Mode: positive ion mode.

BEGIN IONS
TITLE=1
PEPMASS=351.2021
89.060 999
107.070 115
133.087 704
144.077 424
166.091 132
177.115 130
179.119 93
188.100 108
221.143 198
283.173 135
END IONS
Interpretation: Fragments with one fitting formula: 144.077 C5H10N3O2+, 133.087 C6H13O3+, 107.070 C4H11O3+, 89.060 C4H9O2+. Possible markers: 133.087 (polyethylene glycol unit), 89.060 (polyethylene glycol unit). Ranked ion formulas (unconfirmed): C17H27N4O4+ (60% of fragment height). Observed at 142 s.

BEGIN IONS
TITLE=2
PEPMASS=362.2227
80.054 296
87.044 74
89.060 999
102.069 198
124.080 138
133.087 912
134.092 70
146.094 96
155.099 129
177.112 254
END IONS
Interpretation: Fragments with one fitting formula: 89.060 C4H9O2+, 87.044 C4H7O2+. Possible markers: 89.060 (polyethylene glycol unit). Observed at 144 s.

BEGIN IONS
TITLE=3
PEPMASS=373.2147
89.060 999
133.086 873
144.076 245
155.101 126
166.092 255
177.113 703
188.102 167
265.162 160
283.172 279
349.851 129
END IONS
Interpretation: Fragments with one fitting formula: 144.076 C5H10N3O2+, 133.086 C6H13O3+, 89.060 C4H9O2+. Possible markers: 133.086 (polyethylene glycol unit), 89.060 (polyethylene glycol unit). Observed at 145 s.

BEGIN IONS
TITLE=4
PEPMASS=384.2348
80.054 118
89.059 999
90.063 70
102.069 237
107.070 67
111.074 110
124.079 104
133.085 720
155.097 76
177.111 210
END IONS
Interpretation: Fragments with one fitting formula: 107.070 C4H11O3+, 89.059 C4H9O2+. Possible markers: 89.059 (polyethylene glycol unit). Observed at 146 s.

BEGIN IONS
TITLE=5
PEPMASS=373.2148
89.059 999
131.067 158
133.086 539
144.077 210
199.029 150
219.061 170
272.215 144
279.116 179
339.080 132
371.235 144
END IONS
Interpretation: Fragments with one fitting formula: 89.059 C4H9O2+. Possible markers: 89.059 (polyethylene glycol unit). Observed at 146 s.

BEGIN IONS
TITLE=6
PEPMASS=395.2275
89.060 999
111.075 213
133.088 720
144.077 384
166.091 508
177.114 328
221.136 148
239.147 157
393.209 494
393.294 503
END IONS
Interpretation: Ion formula probably C18H35O9+. A better scan would help confirm this. Observed at 148 s.

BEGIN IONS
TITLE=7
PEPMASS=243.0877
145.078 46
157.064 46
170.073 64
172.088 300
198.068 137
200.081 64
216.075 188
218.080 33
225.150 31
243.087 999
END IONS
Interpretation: Mass differences fit HNCO to 200.081. Observed at 148 s.

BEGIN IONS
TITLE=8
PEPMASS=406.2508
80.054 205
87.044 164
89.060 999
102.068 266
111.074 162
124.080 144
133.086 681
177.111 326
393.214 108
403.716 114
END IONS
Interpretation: Fragments with one fitting formula: 133.086 C6H13O3+, 89.060 C4H9O2+, 87.044 C4H7O2+. Possible markers: 133.086 (polyethylene glycol unit), 89.060 (polyethylene glycol unit). Observed at 149 s.

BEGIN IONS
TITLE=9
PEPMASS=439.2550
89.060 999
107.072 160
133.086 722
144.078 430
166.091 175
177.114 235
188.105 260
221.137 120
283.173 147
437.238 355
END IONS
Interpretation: Fragments with one fitting formula: 89.060 C4H9O2+. Possible markers: 89.060 (polyethylene glycol unit). Observed at 151 s.

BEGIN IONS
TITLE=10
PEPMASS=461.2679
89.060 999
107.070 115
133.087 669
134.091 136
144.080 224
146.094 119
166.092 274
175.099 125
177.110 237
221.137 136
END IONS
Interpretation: Fragments with one fitting formula: 144.080 C10H10N+, 133.087 C6H13O3+, 107.070 C4H11O3+, 89.060 C4H9O2+. Possible markers: 133.087 (polyethylene glycol unit), 89.060 (polyethylene glycol unit). Observed at 153 s.

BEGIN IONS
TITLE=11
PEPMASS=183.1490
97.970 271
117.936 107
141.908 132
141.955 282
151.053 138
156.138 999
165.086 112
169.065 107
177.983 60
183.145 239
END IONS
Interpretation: Ion formula probably C10H19N2O+. Observed at 154 s.

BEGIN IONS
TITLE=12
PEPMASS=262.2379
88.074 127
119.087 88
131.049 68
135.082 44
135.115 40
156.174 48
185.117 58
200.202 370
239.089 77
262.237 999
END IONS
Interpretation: Ion formula probably C14H32NO3+. Observed at 157 s.

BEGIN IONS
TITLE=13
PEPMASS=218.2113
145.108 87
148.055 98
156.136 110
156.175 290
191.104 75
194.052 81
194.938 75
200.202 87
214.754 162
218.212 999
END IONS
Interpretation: Ion formula probably C12H28NO2+. Observed at 157 s.

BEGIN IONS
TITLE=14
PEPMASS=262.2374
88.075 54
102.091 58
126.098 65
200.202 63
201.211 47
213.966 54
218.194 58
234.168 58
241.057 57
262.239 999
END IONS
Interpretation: Composition C14H32NO3+; not identified further. A better scan would help confirm this. Observed at 159 s.

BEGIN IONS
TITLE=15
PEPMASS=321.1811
108.080 439 C7H10N+
136.076 422 C8H10NO+
150.090 427
168.102 999 C9H14NO2+
178.086 776 C10H12NO2+
196.095 503
275.173 435
293.187 443 C16H25N2O3+ (CO lost)
303.171 873 C17H23N2O3+ (H2O lost)
321.179 419 precursor
END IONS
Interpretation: Ion C17H25N2O4+, likely [M+H]+ of C17H24N2O4; structure open. Observed at 160 s.

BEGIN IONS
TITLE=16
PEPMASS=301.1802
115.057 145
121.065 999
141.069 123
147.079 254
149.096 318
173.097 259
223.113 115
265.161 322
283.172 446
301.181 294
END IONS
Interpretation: Composition C19H25O3+; not identified further. A better scan would help confirm this. Observed at 161 s.

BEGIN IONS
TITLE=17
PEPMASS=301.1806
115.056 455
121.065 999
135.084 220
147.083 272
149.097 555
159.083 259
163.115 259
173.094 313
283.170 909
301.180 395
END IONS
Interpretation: Composition C19H25O3+; not identified further. Observed at 162 s.

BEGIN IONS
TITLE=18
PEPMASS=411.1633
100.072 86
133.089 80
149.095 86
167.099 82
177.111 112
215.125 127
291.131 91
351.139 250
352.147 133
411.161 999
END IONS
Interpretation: Unknown. Observed at 164 s.

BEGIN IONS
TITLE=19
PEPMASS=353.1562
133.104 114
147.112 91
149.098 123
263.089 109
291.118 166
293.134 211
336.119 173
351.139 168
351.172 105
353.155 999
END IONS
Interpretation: Ion formula probably C16H26NaO7+. A better scan would help confirm this. Observed at 164 s.

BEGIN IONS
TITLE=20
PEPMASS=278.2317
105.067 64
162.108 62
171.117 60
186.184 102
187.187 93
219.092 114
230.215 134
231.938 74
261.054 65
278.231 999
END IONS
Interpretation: Composition C14H32NO4+; not identified further. A better scan would help confirm this. Observed at 166 s.

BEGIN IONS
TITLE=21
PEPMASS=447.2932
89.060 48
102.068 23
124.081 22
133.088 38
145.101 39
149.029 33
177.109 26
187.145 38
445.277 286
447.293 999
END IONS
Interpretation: Ion formula probably C21H44NaO8+. Another ion of the same compound would help confirm this. Observed at 167 s.

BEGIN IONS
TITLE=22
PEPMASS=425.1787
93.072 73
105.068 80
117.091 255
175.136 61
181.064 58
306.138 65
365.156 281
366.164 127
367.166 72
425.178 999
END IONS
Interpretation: Mass differences fit C2H4O2 to 365.156. Observed at 167 s.

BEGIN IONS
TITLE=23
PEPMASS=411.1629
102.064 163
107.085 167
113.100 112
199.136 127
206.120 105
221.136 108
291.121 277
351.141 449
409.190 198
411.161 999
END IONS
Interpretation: Mass differences fit C2H4O2 to 351.141. Fragments with one fitting formula: 107.085 C8H11+. Observed at 168 s.

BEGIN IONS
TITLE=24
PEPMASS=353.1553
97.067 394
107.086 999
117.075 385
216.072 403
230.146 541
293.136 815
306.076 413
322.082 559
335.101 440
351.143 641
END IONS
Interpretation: Fragments with one fitting formula: 107.086 C8H11+. Observed at 169 s.

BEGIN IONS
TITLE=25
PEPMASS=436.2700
89.057 48
97.102 46 C7H13+
124.039 999 C6H6NO2+
125.041 69
125.097 141 C8H13O+
189.112 118 C9H17O4+
215.128 66 C11H19O4+
277.221 46
433.745 48
436.266 188 precursor
END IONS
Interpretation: Ion formula probably C24H38NO6+. Observed at 169 s.

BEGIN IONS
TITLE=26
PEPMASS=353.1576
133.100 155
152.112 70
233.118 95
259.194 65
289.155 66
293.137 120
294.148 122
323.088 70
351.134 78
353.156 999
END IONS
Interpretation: Ion formula probably C16H26NaO7+. A better scan would help confirm this. Observed at 170 s.

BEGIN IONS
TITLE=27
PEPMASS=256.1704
87.043 49
123.052 65
152.062 168 C12H8+•
164.059 44
165.070 218
166.079 54
167.086 999 C13H11+ (C4H11NO lost)
168.090 129
197.102 49
237.107 46
END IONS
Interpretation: Ion formula probably C17H22NO+. Class: Benzene and substituted derivatives. A better scan would help confirm this. Observed at 170 s.

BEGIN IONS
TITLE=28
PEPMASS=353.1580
93.069 50
95.049 55 C6H7O+
109.103 30
151.112 206 C10H15O+
211.134 56 C12H19O3+
233.117 38 C14H17O3+
235.136 83
293.136 299 C14H22NaO5+ (C2H4O2 lost)
351.215 29
353.158 999 precursor
END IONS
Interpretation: Ion formula probably C16H26NaO7+. Observed at 172 s.

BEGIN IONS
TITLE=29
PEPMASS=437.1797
119.086 53 C9H11+
123.058 80
124.039 130
133.103 63
157.100 62 C12H13+
175.110 71 C10H16NaO+
317.138 122 C18H21O5+
377.156 479 C18H26NaO7+ (C2H4O2 lost)
378.165 113 C18H27NaO7+•
437.179 999 precursor
END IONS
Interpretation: Ion C20H30NaO9+, likely [M+Na]+ of C20H30O9; structure open. A better scan would help confirm this. Observed at 172 s.
Chance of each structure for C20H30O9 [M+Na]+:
- C=C(CCOC(C)=O)CC1CC(OC(C)=O)C(OC(C)=O)C(CCOC(C)=O)O1, p=0.10
- CC(=O)OC(C)CC(CC(CC1CC2CC(CC(=O)O2)O1)OC(C)=O)OC(C)=O (in silico), p=0.08
- CC(=O)OC(C)CC(CC(CC1CC(OC(C)=O)C=CO1)OC(C)=O)OC(C)=O (in silico), p=0.05
- C=CC(CC(COC(C)=O)OC(C)=O)OC(C=C)CC(COC(C)=O)OC(C)=O, p=0.03
- something else, p=0.74

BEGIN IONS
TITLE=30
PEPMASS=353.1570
93.070 58 C7H9+
95.050 31
151.111 88 C10H15O+
233.114 86 C12H18NaO3+
235.134 130 C14H19O3+
293.135 296 C14H22NaO5+ (C2H4O2 lost)
294.140 32
295.148 31
351.172 36
353.156 999 precursor
END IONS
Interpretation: Ion formula probably C16H26NaO7+. Observed at 173 s.

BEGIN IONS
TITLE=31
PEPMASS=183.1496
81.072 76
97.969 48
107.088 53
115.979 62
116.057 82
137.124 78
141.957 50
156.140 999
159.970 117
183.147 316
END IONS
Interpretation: Ion formula probably C10H19N2O+. A better scan would help confirm this. Much of the strong signal is not assigned to this ion. Observed at 175 s.

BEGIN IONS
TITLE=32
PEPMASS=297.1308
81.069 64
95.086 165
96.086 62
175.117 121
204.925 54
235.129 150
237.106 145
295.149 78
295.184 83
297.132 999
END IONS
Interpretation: Ion formula probably C13H22NaO6+. Observed at 175 s.

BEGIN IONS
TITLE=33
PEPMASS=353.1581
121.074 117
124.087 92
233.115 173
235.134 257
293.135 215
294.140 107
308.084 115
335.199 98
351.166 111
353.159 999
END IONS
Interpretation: Composition C16H26NaO7+; not identified further. A better scan would help confirm this. Observed at 175 s.

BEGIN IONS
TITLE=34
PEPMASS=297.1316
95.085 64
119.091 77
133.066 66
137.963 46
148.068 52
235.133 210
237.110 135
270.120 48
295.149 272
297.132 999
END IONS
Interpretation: Composition C13H22NaO6+; not identified further. A better scan would help confirm this. Observed at 175 s.

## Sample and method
Sample origin: Homo sapiens
Instrument: maXis
Run details: material: feces (swab extract); extract: 90% ethanol-water
Data set: AMG Veg 500 09222016
